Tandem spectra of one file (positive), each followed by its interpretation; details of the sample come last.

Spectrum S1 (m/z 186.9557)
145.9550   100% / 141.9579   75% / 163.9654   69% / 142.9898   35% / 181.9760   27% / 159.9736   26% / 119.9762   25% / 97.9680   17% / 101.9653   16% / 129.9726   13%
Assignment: Likely inorganic or metal-containing ion. tR 0.8 min.

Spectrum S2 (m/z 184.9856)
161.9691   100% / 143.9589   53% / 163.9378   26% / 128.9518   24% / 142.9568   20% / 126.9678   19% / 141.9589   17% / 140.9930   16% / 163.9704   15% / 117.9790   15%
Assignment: Likely inorganic or metal-containing ion. A better scan would help confirm this. tR 0.8 min.

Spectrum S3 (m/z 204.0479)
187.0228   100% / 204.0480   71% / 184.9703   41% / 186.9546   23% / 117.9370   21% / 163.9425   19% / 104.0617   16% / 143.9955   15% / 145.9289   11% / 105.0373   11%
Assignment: The ion is C8H11FNO2S+. A better scan would help confirm this. tR 0.8 min.

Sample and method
Source: Homo sapiens
Acquired on: maXis
Preparation in this study: Saliva extracted with methanol-water (4:1); reverse-phase C18 LC-MS/MS, positive electrospray ionisation, maXis QTOF; features processed with MZmine2 and GNPS.
Extract: methanol-water (4:1)
Dentition stage: Mixed
Method: C18 reverse phase, ESI positive, maXis
Clinical group: healthy, caries free
Material: saliva
Project: Children Saliva
Accession: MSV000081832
